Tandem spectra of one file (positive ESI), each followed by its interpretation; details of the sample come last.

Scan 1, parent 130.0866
84.0446:100 "C4H6NO+" | 87.0042:41 | 86.0966:37 "C5H12N+" | 88.9527:37 | 84.0810:33 "C5H10N+" | 97.0076:31 | 74.0240:29 "C2H4NO2+" | 130.0867:28 "precursor" | 113.9640:28 | 88.0759:12 "C4H10NO+" | 120.0239:10 | 102.0221:8 | 86.0602:8 "C4H8NO+" | 60.0449:8 "C2H6NO+" | 112.0759:7 "C6H10NO+" | 78.9972:7 | 96.0096:7 | 88.0233:7 | 70.0655:7 "C4H8N+" | 71.9296:7 | 122.0194:6 | 85.0480:6
Call: Best ion formula, uncertain: C6H12NO2+. RT 3.3 min.

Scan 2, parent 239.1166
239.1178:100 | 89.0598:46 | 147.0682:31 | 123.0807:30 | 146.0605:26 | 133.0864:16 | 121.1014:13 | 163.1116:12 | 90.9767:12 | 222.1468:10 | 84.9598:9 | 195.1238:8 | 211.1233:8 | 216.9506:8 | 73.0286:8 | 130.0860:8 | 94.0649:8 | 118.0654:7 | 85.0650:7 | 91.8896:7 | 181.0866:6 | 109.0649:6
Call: Low-mass fragments fit 133.0864 C6H13O3+, 123.0807 C8H11O+, 121.1014 C9H13+, 118.0654 C8H8N+, 109.0649 C7H9O+, 94.0649 C6H8N+, 89.0598 C4H9O2+, 85.0650 C5H9O+, 73.0286 C3H5O2+. Commonly read as 133.0864 (polyethylene glycol unit), 89.0598 (polyethylene glycol unit), though other structures fit. RT 3.4 min.

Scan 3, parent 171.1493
171.1494:100 "precursor" | 100.1122:74 "C6H14N+" | 89.0710:66 "C3H9N2O+" | 88.9527:60 | 111.0806:57 "C7H11O+" | 148.9772:54 | 72.0447:47 "C3H6NO+" | 130.9669:33 | 142.1469:30 | 83.0857:29 "C6H11+" | 150.0142:27 | 125.0965:27 "C8H13O+" | 93.0700:24 "C7H9+" | 109.1014:21 "C8H13+" | 126.0553:19 | 89.9400:16 | 69.0703:16 "C5H9+" | 122.0196:15 | 107.0857:15 "C8H11+" | 72.0811:14 "C4H10N+" | 55.0547:14 "C4H7+" | 153.0911:14
Call: Ion C9H19N2O+, likely [M+H]+ of C9H18N2O; structure open. RT 3.3 min.

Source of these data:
This injection: blank or medium control
